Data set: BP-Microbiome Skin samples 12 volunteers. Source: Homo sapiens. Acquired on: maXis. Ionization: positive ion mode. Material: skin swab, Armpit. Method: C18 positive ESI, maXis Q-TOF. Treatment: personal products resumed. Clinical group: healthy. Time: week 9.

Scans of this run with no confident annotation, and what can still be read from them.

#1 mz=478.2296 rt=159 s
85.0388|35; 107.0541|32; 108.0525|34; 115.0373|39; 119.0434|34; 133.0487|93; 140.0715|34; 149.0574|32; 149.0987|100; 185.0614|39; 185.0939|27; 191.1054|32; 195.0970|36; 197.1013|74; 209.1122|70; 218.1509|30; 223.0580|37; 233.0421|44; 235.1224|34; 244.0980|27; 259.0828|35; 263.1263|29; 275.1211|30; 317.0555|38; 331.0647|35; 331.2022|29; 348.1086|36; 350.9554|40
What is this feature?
The ion is C21H36NO11+. This scan alone may not settle the call.

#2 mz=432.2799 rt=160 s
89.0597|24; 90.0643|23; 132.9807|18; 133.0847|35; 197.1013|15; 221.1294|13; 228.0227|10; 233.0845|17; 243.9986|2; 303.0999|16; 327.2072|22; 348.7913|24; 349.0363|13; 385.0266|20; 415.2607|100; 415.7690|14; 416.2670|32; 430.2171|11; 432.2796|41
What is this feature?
The ion is C18H42NO10+. This scan alone may not settle the call. Some main peaks are unassigned, so the spectrum may be mixed.

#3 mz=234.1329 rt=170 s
93.9483|8; 97.9910|6; 101.0602|8 (C5H9O2+); 111.0425|14 (C6H7O2+); 113.0582|7 (C6H9O2+); 129.0581|7; 129.8291|7; 137.9387|9; 139.1085|9; 150.1808|6; 155.0695|10 (C8H11O3+ (C2H9NO2 lost)); 157.0695|6; 157.1493|5; 173.0817|45 (C8H13O4+ (C2H7NO lost)); 174.0821|5; 177.1696|5; 187.8082|4; 199.0233|7; 199.0990|11; 207.2507|7; 210.1195|11; 217.1073|100 (C10H17O5+ (NH3 lost)); 217.8104|3; 218.1088|14; 218.1359|5; 219.1084|9
Annotation?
Ion formula probably C10H20NO5+.

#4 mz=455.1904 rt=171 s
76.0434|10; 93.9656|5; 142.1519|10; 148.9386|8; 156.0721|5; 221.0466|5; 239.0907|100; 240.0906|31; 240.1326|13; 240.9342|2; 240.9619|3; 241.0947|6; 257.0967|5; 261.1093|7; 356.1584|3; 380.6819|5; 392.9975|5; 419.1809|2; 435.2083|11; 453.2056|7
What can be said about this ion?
Likely metal adduct ion.

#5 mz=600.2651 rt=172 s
133.0563|22; 140.0667|25; 167.0801|26; 178.0624|19; 181.0511|28; 190.0624|18; 191.0668|22; 204.0776|22; 209.0834|30; 226.9671|14 (C4H3O11+); 227.7435|22; 238.2079|22; 248.2398|20; 249.1113|100 (C14H17O4+); 267.1198|64; 345.1364|17 (C12H25O11+); 349.1996|16 (C20H29O5+); 351.1973|24; 355.1048|27 (C16H19O9+); 376.0339|13; 414.0075|14; 423.1706|18; 442.2700|15; 506.2306|30; 521.2387|25 (C27H37O10+ (CH5NO3 lost)); 524.8212|16; 555.1116|15; 561.5420|15
Best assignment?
Ion formula probably C28H42NO13+. Likely class: Lignan glycosides.

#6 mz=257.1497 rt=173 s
101.0749|12; 111.0810|100 (C7H11O+); 112.0830|6; 120.9421|5; 127.1095|7; 129.0670|46 (C5H9N2O2+); 129.1211|7; 130.0591|18; 147.0760|10 (C5H11N2O3+); 161.0936|7; 163.0764|8 (C10H11O2+ (C2H10N2O2 lost)); 175.1485|5; 191.0448|10; 217.0833|9; 220.1017|12; 223.1974|7; 238.2171|4; 239.1504|10; 240.1216|7 (C12H18NO4+ (NH3 lost)); 250.1509|11; 251.0698|8; 257.1524|25
Annotation?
Ion C12H21N2O4+, likely [M+H]+ of C12H20N2O4; structure open. Likely class: Carboxylic acids and derivatives. This scan alone may not settle the call.
Candidates for C12H20N2O4 [M+H]+, with the chance of each: N(2)-[(2E)-3-methylhex-2-enoyl]-glutamine, CCCC(C)=CC(=O)NC(CCC(N)=O)C(=O)O 0.12; 5-amino-2-(hept-2-enoylamino)-5-oxopentanoic acid, CCCCC=CC(=O)NC(CCC(N)=O)C(=O)O (in silico) 0.09; other 0.79

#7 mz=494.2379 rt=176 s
80.9444|28; 84.0791|39; 137.9900|27; 140.0691|37; 171.0814|27 (C12H11O+); 199.0793|28 (C6H15O7+); 211.0747|29 (C14H11O2+); 211.1090|29; 219.0766|25; 237.0900|52 (C16H13O2+); 237.1169|31; 239.0862|36 (C19H11+); 251.1076|37 (C17H15O2+); 261.1253|34 (C19H17O+); 262.1252|40; 277.1492|26; 279.1367|73; 287.1495|39 (C14H23O6+); 297.1472|100 (C19H21O3+); 298.1522|26; 330.1717|27 (C19H24NO4+); 355.1498|46; 369.1539|34 (C18H25O8+); 403.2025|26; 433.2032|28; 467.8596|29; 491.5959|40; 492.2749|26
Annotation?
Ion formula probably C25H36NO9+. This scan alone may not settle the call.

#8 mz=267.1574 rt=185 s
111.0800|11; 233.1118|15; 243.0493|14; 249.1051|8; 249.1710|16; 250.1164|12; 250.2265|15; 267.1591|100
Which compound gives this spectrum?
Ion formula probably C15H23O4+. This scan alone may not settle the call.

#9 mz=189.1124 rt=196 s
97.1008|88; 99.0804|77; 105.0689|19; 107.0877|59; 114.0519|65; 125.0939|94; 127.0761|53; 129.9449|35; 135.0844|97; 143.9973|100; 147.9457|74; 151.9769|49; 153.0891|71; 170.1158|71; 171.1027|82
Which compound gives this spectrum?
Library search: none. No formula scored well. Mass differences fit H2O to 171.1027. Low-mass fragments fit 127.0761 C7H11O2+, 97.1008 C7H13+.

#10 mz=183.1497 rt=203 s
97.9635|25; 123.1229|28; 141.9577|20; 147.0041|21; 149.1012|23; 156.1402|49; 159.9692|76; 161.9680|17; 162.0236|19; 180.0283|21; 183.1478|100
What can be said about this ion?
The ion is C10H19N2O+. This scan alone may not settle the call. Some main peaks are unassigned, so the spectrum may be mixed.

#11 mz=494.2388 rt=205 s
99.0792|20 (C6H11O+); 145.0463|18; 151.0419|62; 177.0983|18; 181.0513|16; 181.0941|18; 185.0793|44 (C9H13O4+); 199.0767|27 (C13H11O2+); 220.0872|18; 223.0670|35; 225.0935|21; 237.0887|28 (C16H13O2+); 243.1238|19 (C12H19O5+); 251.1122|20 (C10H19O7+); 253.1248|16; 261.0869|17; 261.1348|21 (C12H21O6+); 279.1409|50 (C12H23O7+); 280.1443|16; 297.1485|100 (C19H21O3+); 298.1479|46 (C11H24NO8+); 313.1003|20; 314.0575|20; 315.1595|57 (C19H23O4+); 316.1536|20 (C18H22NO4+); 335.1865|18 (C19H27O5+); 360.0445|19; 406.1941|17
Identity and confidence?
Ion formula probably C25H36NO9+.

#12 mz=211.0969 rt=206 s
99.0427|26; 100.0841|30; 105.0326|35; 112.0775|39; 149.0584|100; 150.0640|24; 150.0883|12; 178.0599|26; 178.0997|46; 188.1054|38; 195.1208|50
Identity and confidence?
Ion formula probably C11H15O4+.

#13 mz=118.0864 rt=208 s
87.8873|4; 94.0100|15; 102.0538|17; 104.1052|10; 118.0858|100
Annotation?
The ion is C5H12NO2+.

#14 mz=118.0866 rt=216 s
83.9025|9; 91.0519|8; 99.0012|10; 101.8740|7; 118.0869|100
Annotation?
The ion is C5H12NO2+.

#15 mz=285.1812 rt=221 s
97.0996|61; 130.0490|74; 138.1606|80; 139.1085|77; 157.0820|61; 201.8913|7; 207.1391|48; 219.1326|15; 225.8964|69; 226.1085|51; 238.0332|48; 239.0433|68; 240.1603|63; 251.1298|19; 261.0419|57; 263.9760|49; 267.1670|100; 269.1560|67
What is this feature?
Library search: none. No formula scored well. Mass differences fit CH3NO to 240.1603, C3H9N to 226.1085. Low-mass fragments fit 97.0996 C7H13+.

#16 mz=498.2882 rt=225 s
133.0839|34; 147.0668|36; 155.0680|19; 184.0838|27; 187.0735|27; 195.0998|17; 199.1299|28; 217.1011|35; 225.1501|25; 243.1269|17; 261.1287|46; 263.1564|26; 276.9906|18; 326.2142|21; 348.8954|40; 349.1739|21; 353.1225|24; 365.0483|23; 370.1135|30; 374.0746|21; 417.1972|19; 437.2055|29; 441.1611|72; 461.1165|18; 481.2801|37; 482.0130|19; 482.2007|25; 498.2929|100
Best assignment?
The ion is C22H44NO11+. This scan alone may not settle the call. Some main peaks are unassigned, so the spectrum may be mixed.

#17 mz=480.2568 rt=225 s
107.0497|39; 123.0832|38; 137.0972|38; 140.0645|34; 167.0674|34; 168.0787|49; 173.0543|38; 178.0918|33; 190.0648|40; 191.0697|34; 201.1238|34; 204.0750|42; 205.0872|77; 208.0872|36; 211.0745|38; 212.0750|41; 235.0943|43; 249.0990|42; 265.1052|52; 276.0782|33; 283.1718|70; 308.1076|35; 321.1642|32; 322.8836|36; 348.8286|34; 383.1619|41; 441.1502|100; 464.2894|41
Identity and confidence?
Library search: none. No formula scored well. Low-mass fragments fit 173.0543 C6H9N2O4+, 137.0972 C9H13O+.

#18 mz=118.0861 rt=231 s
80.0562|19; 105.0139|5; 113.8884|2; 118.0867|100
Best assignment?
Ion formula probably C5H12NO2+.

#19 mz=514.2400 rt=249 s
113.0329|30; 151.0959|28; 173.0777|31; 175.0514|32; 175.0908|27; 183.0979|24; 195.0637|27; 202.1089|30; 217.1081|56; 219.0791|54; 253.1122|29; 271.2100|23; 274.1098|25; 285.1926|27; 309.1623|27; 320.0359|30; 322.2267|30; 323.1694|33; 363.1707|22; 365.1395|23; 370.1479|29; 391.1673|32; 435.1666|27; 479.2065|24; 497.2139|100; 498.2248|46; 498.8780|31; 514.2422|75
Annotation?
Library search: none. No formula scored well. Mass differences fit NH3 to 497.2139.
